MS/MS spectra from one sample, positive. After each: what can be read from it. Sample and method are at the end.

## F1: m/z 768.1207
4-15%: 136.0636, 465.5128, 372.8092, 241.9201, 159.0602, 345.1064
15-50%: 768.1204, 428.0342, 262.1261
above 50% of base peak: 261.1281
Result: [M+H]+ of C21H36N7O16P3S, probably Coenzyme a, CC(C)(COP(=O)(O)OP(=O)(O)OCC1OC(n2cnc3c(N)ncnc32)C(O)C1OP(=O)(O)O)C(O)C(=O)NCCC(=O)NCCS. Estimated probability 0.77. It comes off at 706 s. Energy setting: 15.
Possible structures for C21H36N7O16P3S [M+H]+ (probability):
0.77 Coenzyme a, CC(C)(COP(=O)(O)OP(=O)(O)OCC1OC(n2cnc3c(N)ncnc32)C(O)C1OP(=O)(O)O)C(O)C(=O)NCCC(=O)NCCS
0.09 CC(C)(COP(=O)(O)OP(=O)(O)OCC1OC(n2cnc3c(N)ncnc32)C(OP(=O)(O)O)C1O)C(O)C(=O)NCCC(=O)NCCS
0.03 CC(C)(COP(=O)(OCC1OC(n2cnc3c(N)ncnc32)C(O)C1OP(=O)(O)O)OP(=O)(O)O)C(O)C(=O)NCCC(=O)NCCS
0.03 CC(C)(CC(O)C(=O)NCCC(=O)NCCS)OP(=O)(O)OP(=O)(O)OCC1OC(n2cnc3c(N)ncnc32)C(O)C1OP(=O)(O)O
0.08 something else

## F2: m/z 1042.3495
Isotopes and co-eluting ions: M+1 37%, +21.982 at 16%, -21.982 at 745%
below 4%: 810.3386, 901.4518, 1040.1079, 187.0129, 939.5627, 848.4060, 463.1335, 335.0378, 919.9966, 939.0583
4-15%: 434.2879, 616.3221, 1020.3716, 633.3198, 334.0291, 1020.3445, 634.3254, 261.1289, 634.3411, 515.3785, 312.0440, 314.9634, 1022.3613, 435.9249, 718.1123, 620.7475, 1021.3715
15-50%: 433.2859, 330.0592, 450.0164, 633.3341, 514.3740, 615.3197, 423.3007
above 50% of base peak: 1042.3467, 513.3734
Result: C38H68N7NaO17P3S+; most likely C38H68N7O17P3S as [M+Na]+. No structure assigned. A better scan would help confirm this. Estimated probability 0.70. It comes off at 710 s. Energy setting: 15.
Possible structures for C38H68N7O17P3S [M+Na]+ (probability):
0.09 isoheptadecanoyl-coA, CC(C)CCCCCCCCCCCCCC(=O)SCCNC(=O)CCNC(=O)C(O)C(C)(C)COP(=O)(O)OP(=O)(O)OCC1OC(n2cnc3c(N)ncnc32)C(O)C1OP(=O)(O)O
0.06 3-methylpalmitoyl-CoA, CCCCCCCCCCCCCC(C)CC(=O)SCCNC(=O)CCNC(=O)C(O)C(C)(C)COP(=O)(O)OP(=O)(O)OCC1OC(n2cnc3c(N)ncnc32)C(O)C1OP(=O)(O)O
0.06 heptadecanoyl-CoA, CCCCCCCCCCCCCCCCC(=O)SCCNC(=O)CCNC(=O)C(O)C(C)(C)COP(=O)(O)OP(=O)(O)OCC1OC(n2cnc3c(N)ncnc32)C(O)C1OP(=O)(O)O
0.05 CCC(C)CCCCCCCCCCCCC(=O)SCCNC(=O)CCNC(=O)C(O)C(C)(C)COP(=O)(O)OP(=O)(O)OCC1OC(n2cnc3c(N)ncnc32)C(O)C1OP(=O)(O)O
0.05 2-methylhexadecanoyl-CoA, CCCCCCCCCCCCCCC(C)C(=O)SCCNC(=O)CCNC(=O)C(O)C(C)(C)COP(=O)(O)OP(=O)(O)OCC1OC(n2cnc3c(N)ncnc32)C(O)C1OP(=O)(O)O
0.69 something else

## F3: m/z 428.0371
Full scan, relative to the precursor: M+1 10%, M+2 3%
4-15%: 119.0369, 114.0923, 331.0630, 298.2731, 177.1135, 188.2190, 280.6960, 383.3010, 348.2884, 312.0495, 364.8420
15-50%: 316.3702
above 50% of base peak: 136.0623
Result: [M+H]+ of C10H15N5O10P2; a weak lead is Adenosine 3',5'-diphosphate, Nc1ncnc2c1ncn2C1OC(COP(=O)(O)O)C(OP(=O)(O)O)C1O or something close to it. Likely class: Purine nucleotides. Estimated probability 0.69. It comes off at 708 s. Energy setting: 15.
Annotated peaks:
m/z 177.1135 C9H13N4+
m/z 114.0923 C6H12NO+
Possible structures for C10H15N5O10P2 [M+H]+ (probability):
0.10 Adenosine 5'-diphosphate, Nc1ncnc2c1ncn2C1OC(COP(=O)(O)OP(=O)(O)O)C(O)C1O
0.05 Adenosine 3',5'-diphosphate, Nc1ncnc2c1ncn2C1OC(COP(=O)(O)O)C(OP(=O)(O)O)C1O
0.04 adenosine-2'-5'-diphosphate, Nc1ncnc2c1ncn2C1OC(COP(=O)(O)O)C(O)C1OP(=O)(O)O
0.03 Nc1ncnc2c1ncn2C1OC(C(O)P(=O)(O)OP(=O)(O)O)C(O)C1O
0.78 something else

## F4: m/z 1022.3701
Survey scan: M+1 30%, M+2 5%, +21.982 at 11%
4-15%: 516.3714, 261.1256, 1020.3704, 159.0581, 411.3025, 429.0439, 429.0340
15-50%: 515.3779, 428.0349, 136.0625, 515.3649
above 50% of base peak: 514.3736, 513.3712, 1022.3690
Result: Tentative composition C38H69N7O17P3S+. What was isolated is the M+2 isotope of that ion. Estimated probability 0.72. It comes off at 701 s. Energy setting: 15.

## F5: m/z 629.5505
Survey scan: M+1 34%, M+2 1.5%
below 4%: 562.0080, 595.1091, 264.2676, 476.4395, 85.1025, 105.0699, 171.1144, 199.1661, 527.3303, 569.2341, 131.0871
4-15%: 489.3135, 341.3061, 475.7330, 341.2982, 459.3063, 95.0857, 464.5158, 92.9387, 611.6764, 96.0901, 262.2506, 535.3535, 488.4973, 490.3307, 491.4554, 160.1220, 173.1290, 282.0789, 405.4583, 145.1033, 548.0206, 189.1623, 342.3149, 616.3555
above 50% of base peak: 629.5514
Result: Unassigned. It comes off at 713 s. Energy setting: 15.

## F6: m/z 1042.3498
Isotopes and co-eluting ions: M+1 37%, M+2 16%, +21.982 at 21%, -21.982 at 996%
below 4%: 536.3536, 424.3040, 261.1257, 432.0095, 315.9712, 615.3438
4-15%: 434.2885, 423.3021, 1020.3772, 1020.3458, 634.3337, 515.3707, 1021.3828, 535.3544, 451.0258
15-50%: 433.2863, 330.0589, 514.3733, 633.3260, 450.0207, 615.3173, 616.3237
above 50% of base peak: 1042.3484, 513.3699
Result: [M+Na]+ of C38H68N7O17P3S; a weak lead is 2-methylhexadecanoyl-CoA, CCCCCCCCCCCCCCC(C)C(=O)SCCNC(=O)CCNC(=O)C(O)C(C)(C)COP(=O)(O)OP(=O)(O)OCC1OC(n2cnc3c(N)ncnc32)C(O)C1OP(=O)(O)O or something close to it. Likely class: Fatty Acyls. Estimated probability 0.51. It comes off at 700 s. Energy setting: 15.

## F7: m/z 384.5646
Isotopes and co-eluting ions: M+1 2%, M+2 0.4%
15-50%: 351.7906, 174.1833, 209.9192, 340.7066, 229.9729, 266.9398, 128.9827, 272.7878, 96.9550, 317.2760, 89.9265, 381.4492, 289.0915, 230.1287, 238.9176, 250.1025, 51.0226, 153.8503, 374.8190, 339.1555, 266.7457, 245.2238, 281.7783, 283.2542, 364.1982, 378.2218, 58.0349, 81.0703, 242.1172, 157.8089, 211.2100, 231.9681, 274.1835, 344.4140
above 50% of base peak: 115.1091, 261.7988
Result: No annotation. It comes off at 713 s. Energy setting: 15.

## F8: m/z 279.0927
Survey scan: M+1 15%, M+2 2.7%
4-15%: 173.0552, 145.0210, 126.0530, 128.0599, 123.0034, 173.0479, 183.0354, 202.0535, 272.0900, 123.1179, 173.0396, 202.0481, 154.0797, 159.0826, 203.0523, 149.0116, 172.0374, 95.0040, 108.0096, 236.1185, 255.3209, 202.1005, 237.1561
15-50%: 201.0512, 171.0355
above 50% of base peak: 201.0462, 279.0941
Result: Tentatively Triphenylphosphine oxide, O=P(c1ccccc1)(c1ccccc1)c1ccccc1 (C18H15OP, [M+H]+). Likely class: Benzene and substituted derivatives. A better scan would help confirm this. Estimated probability 0.58. It comes off at 708 s. Energy setting: 15.
Annotated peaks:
m/z 279.0941 precursor
m/z 201.0462 C12H10OP+ (loss of C6H6)
Possible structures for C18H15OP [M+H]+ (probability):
0.58 Triphenylphosphine oxide, O=P(c1ccccc1)(c1ccccc1)c1ccccc1
0.42 something else

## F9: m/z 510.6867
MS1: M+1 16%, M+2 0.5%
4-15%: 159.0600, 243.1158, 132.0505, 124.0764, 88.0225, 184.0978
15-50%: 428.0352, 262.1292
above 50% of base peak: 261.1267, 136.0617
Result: Reads as multiply charged ion. Another ion of the same compound would help confirm this. Estimated probability 0.90. It comes off at 700 s. Energy setting: 15.

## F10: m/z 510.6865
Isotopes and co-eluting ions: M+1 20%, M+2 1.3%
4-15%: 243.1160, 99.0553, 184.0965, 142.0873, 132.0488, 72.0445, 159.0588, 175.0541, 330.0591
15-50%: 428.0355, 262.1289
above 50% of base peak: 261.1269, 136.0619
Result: Unknown. It comes off at 709 s. Energy setting: 15.

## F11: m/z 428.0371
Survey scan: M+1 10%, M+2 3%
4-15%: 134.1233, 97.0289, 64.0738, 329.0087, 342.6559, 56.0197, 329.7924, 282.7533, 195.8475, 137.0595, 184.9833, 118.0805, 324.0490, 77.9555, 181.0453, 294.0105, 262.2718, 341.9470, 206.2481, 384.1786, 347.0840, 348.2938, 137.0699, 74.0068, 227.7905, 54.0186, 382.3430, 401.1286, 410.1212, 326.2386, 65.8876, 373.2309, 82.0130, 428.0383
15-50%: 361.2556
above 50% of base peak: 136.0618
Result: [M+H]+ of C10H15N5O10P2; a weak lead is Adenosine 3',5'-diphosphate, Nc1ncnc2c1ncn2C1OC(COP(=O)(O)O)C(OP(=O)(O)O)C1O or something close to it. It comes off at 707 s. Energy setting: 15.

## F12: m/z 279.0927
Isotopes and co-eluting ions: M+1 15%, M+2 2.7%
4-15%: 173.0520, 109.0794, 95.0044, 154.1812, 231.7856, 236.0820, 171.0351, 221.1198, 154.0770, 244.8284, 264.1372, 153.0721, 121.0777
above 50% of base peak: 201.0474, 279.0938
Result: Tentatively Triphenylphosphine oxide, O=P(c1ccccc1)(c1ccccc1)c1ccccc1 (C18H15OP, [M+H]+). Likely class: Benzene and substituted derivatives. Estimated probability 0.61. It comes off at 708 s. Energy setting: 15.
Annotated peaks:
m/z 279.0938 precursor
m/z 201.0474 C12H10OP+ (loss of C6H6)
Possible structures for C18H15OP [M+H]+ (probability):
0.61 Triphenylphosphine oxide, O=P(c1ccccc1)(c1ccccc1)c1ccccc1
0.39 something else

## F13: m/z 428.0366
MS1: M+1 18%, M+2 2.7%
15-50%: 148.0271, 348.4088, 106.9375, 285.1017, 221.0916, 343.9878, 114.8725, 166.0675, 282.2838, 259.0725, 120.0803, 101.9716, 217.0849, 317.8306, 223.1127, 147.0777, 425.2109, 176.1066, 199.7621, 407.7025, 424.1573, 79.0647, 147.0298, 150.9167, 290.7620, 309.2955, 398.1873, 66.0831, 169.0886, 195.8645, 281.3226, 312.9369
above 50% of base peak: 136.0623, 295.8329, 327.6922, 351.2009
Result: The ion is C10H16N5O10P2+. A better scan would help confirm this. Some main peaks are unassigned, so the spectrum may be mixed. It comes off at 717 s. Energy setting: 15.

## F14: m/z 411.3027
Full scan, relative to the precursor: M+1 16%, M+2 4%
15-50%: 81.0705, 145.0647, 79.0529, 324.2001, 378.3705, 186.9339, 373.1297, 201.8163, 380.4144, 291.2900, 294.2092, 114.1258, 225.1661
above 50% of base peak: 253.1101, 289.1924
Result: No annotation. It comes off at 713 s. Energy setting: 15.

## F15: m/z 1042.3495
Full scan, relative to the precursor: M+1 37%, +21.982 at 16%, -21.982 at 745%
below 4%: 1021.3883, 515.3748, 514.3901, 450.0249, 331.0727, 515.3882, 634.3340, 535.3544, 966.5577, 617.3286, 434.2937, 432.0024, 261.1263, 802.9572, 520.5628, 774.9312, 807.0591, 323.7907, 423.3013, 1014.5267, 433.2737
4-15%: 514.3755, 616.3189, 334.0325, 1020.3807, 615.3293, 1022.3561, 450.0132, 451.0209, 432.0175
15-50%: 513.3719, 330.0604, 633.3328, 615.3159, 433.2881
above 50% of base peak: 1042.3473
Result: [M+Na]+ of C38H68N7O17P3S; a weak lead is 2-methylhexadecanoyl-CoA, CCCCCCCCCCCCCCC(C)C(=O)SCCNC(=O)CCNC(=O)C(O)C(C)(C)COP(=O)(O)OP(=O)(O)OCC1OC(n2cnc3c(N)ncnc32)C(O)C1OP(=O)(O)O or something close to it. Likely class: Fatty Acyls. Estimated probability 0.50. It comes off at 710 s. Energy setting: 15.

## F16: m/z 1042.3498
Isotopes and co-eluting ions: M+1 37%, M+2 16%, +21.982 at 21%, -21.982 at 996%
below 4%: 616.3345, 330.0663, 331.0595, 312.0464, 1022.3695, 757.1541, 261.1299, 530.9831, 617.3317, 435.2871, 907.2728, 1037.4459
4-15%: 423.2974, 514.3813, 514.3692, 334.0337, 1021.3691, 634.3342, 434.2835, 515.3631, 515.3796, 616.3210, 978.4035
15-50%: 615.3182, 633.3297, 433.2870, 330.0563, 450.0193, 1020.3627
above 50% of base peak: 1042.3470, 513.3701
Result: Tentative composition C38H68N7NaO17P3S+. Another ion of the same compound would help confirm this. Estimated probability 0.72. It comes off at 700 s. Energy setting: 15.

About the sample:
MS platform: Waters SYNAPT G2-S
